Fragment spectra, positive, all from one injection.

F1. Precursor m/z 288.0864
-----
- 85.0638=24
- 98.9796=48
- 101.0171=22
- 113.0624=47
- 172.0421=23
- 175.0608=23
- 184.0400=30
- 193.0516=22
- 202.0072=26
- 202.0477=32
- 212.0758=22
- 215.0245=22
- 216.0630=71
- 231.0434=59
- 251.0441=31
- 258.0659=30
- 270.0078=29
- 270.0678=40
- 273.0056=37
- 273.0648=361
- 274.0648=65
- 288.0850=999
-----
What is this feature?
Best ion formula, uncertain: C15H14NO5+. RT 4.3 min.

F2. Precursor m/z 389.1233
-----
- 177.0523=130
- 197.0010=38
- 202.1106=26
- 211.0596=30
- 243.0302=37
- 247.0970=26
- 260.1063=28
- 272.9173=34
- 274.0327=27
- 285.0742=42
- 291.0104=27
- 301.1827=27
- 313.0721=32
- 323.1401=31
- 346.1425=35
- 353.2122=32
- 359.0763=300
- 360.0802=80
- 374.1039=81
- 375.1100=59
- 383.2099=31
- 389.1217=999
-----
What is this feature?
Best ion formula, uncertain: C20H21O8+. RT 4.3 min.

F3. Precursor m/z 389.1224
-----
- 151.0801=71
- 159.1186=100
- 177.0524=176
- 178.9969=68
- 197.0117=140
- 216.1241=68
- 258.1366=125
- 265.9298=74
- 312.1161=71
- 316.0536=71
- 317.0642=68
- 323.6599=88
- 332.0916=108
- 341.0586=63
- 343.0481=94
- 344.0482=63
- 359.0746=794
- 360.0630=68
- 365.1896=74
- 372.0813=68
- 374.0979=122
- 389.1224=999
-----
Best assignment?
Ion C20H21O8+, likely [M+H]+ of C20H20O8; structure open. RT 4.4 min.
Assigned peaks: 317.0642 = C16H13O7+ (C4H8O lost) | 359.0746 = C18H15O8+ (C2H6 lost) | 389.1224 = precursor

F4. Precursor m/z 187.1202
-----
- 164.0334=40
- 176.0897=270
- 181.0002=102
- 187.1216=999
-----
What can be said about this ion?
Best ion formula, uncertain: C10H16N2Na+. This ion alone may not settle the call. RT 4.4 min.

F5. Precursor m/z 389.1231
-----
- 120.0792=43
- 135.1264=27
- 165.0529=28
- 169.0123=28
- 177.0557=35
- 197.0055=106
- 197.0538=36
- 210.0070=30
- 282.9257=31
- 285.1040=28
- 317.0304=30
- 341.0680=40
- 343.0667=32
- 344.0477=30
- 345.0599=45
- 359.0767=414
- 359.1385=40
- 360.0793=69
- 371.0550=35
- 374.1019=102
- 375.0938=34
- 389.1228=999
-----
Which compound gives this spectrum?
No confident formula. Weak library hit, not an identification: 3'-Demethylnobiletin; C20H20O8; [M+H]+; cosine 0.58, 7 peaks. RT 4.4 min.

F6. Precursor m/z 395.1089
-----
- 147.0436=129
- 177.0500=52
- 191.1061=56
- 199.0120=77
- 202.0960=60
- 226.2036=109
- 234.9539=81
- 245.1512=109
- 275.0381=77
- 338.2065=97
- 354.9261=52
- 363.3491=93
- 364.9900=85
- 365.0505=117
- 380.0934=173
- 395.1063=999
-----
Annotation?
Best ion formula, uncertain: C20H20NaO7+. This ion alone may not settle the call. RT 4.5 min.

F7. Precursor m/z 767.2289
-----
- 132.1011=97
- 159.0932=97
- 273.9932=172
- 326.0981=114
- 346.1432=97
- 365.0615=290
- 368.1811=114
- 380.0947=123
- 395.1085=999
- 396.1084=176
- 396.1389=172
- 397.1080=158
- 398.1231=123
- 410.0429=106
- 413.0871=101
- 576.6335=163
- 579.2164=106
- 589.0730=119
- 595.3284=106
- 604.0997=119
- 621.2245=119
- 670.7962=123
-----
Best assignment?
Best ion formula, uncertain: C40H40NaO14+. This scan alone may not settle the call. RT 4.5 min.

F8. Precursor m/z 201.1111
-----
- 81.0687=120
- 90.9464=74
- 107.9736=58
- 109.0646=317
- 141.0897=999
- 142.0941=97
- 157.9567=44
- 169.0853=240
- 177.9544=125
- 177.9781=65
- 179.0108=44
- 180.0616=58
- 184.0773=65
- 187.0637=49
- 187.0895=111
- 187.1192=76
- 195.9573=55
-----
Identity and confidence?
The ion is C10H17O4+. This scan alone may not settle the call. RT 4.5 min.
Assigned peaks: 81.0687 = C6H9+ | 109.0646 = C7H9O+ (C3H8O3 lost) | 141.0897 = C8H13O2+ (C2H4O2 lost) | 169.0853 = C9H13O3+ (CH4O lost)
Chance of each structure for C10H16O4 [M+H]+: dimethyl cyclohexanedicarboxylate, COC(=O)C1CCC(C(=O)OC)CC1, p=0.20 | dimethyl 2-methyl-5-methylidenehexanedioate, C=C(CCC(C)C(=O)OC)C(=O)OC, p=0.05 | not listed, p=0.75

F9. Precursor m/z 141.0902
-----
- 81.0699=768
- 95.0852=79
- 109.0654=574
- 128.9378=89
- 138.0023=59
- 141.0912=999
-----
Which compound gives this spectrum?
Ion C8H13O2+, likely [M+H]+ of C8H12O2; structure open. RT 4.5 min.
Assigned peaks: 81.0699 = C6H9+ (C2H4O2 lost) | 95.0852 = C7H11+ (CH2O2 lost) | 109.0654 = C7H9O+ (CH4O lost) | 141.0912 = precursor
Chance of each structure for C8H12O2 [M+H]+: C=C1CC(C(=O)OC)C1C, p=0.07 | methyl 2-prop-1-en-2-ylbut-2-enoate, C=C(C)C(=CC)C(=O)OC, p=0.06 | methyl (4S)-4-methylcyclopentene-1-carboxylate, COC(=O)C1=CCC(C)C1, p=0.06 | methyl 3,3-dimethylcyclobutene-1-carboxylate, COC(=O)C1=CC(C)(C)C1, p=0.04 | methyl 3,4-dimethylcyclobutene-1-carboxylate, COC(=O)C1=CC(C)C1C, p=0.03 | not listed, p=0.74

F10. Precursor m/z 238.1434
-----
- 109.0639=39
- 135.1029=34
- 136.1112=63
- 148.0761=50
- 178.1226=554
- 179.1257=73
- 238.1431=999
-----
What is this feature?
Ion C13H20NO3+, likely [M+H]+ of C13H19NO3; structure open. This scan alone may not settle the call. RT 4.6 min.
Assigned peaks: 109.0639 = C7H9O+ | 136.1112 = C9H14N+ | 148.0761 = C9H10NO+ (C4H10O2 lost) | 178.1226 = C11H16NO+ (C2H4O2 lost) | 238.1431 = precursor

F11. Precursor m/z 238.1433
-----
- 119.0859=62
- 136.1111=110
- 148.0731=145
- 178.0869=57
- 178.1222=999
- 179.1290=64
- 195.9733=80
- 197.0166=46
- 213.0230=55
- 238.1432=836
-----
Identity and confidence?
Ion C13H20NO3+, likely [M+H]+ of C13H19NO3; structure open. RT 4.7 min.
Assigned peaks: 119.0859 = C9H11+ | 136.1111 = C9H14N+ | 178.0869 = C10H12NO2+ (C3H8O lost) | 178.1222 = C11H16NO+ (C2H4O2 lost) | 238.1432 = precursor

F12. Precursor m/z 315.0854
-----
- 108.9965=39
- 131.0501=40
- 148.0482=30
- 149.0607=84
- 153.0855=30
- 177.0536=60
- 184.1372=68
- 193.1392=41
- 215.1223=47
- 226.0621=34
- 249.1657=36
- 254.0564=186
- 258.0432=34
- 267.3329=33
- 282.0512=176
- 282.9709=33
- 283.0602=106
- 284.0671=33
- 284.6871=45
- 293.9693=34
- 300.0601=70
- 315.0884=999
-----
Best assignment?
Ion C17H15O6+, likely [M+H]+ of C17H14O6; structure open. RT 4.7 min.

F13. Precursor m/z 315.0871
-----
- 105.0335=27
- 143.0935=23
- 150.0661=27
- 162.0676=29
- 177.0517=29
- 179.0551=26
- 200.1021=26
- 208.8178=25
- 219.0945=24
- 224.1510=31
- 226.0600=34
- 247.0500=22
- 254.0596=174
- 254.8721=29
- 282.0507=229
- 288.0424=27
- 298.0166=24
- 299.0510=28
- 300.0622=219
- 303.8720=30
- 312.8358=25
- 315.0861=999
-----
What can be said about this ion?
Ion C17H15O6+, likely [M+H]+ of C17H14O6; structure open. RT 4.7 min.
Assigned peaks: 105.0335 = C7H5O+ | 315.0861 = precursor

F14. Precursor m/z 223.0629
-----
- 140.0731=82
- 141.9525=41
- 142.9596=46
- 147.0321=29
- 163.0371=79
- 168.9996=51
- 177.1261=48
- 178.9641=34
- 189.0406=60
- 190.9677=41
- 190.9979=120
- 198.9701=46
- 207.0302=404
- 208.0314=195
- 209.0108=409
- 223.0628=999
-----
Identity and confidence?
Reads as siloxane background ion. RT 4.7 min.

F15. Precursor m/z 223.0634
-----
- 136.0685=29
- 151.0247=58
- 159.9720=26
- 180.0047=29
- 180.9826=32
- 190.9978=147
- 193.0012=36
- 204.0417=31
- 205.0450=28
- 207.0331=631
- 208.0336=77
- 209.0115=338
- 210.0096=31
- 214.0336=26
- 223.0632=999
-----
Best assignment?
Reads as siloxane background ion. This scan alone may not settle the call. RT 4.8 min.

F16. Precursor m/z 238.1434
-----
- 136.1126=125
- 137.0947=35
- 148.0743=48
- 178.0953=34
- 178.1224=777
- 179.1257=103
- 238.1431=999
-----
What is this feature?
Ion C13H20NO3+, likely [M+H]+ of C13H19NO3; structure open. This scan alone may not settle the call. RT 4.8 min.
Assigned peaks: 136.1126 = C9H14N+ | 137.0947 = C9H13O+ | 148.0743 = C9H10NO+ (C4H10O2 lost) | 178.1224 = C11H16NO+ (C2H4O2 lost) | 238.1431 = precursor

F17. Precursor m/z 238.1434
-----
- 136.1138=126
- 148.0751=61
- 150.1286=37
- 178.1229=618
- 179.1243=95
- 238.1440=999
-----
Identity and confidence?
Ion C13H20NO3+, likely [M+H]+ of C13H19NO3; structure open. This scan alone may not settle the call. RT 4.8 min.
Assigned peaks: 148.0751 = C9H10NO+ (C4H10O2 lost) | 150.1286 = C10H16N+ (C3H4O3 lost) | 178.1229 = C11H16NO+ (C2H4O2 lost) | 238.1440 = precursor

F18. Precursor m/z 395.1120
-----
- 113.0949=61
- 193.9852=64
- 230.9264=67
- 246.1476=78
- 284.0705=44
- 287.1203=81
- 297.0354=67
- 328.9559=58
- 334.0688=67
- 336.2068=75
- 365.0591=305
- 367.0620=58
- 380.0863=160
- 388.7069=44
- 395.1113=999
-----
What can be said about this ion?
Ion C20H20NaO7+, likely [M+Na]+ of C20H20O7; structure open. Class: Flavonoids. This scan alone may not settle the call. RT 4.8 min.
Assigned peaks: 113.0949 = C7H13O+ | 297.0354 = C14H10NaO6+ (C6H10O lost) | 365.0591 = C18H14NaO7+ (C2H6 lost) | 395.1113 = precursor
Chance of each structure for C20H20O7 [M+Na]+: Quercetin Pentamethyl Ether, COc1cc(OC)c2c(=O)c(OC)c(-c3ccc(OC)c(OC)c3)oc2c1, p=0.11 | not listed, p=0.89

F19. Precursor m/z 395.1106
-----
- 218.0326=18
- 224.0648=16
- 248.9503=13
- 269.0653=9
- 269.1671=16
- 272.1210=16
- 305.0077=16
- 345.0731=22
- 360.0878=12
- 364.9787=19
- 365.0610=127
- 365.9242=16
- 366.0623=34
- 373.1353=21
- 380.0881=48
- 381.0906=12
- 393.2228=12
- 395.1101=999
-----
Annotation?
Best ion formula, uncertain: C20H20NaO7+. RT 4.8 min.
Assigned peaks: 269.0653 = C12H13O7+ | 365.0610 = C18H14NaO7+ (C2H6 lost) | 395.1101 = precursor

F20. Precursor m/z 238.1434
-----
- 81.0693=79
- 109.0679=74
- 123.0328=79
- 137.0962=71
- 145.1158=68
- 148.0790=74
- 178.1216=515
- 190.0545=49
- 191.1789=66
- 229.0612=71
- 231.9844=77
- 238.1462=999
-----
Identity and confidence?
Neutral losses: C2H4O2 to 178.1216. Formula candidates: C13H20NO3+ (38% of fragment height). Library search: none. RT 4.8 min.

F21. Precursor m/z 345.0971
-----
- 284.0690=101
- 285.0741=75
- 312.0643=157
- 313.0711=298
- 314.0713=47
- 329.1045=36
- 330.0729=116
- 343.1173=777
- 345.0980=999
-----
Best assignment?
The ion is C18H17O7+. RT 4.8 min.

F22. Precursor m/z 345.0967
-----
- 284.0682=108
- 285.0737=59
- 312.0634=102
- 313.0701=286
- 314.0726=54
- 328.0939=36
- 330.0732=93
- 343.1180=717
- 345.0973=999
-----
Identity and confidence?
The ion is C18H17O7+. RT 4.9 min.

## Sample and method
Study organism: Citrus sinensis
Acquired on: maXis 4G
Preparation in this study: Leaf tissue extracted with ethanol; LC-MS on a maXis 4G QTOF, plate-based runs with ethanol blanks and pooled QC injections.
Sample: material: leaf; extract: ethanol
Project: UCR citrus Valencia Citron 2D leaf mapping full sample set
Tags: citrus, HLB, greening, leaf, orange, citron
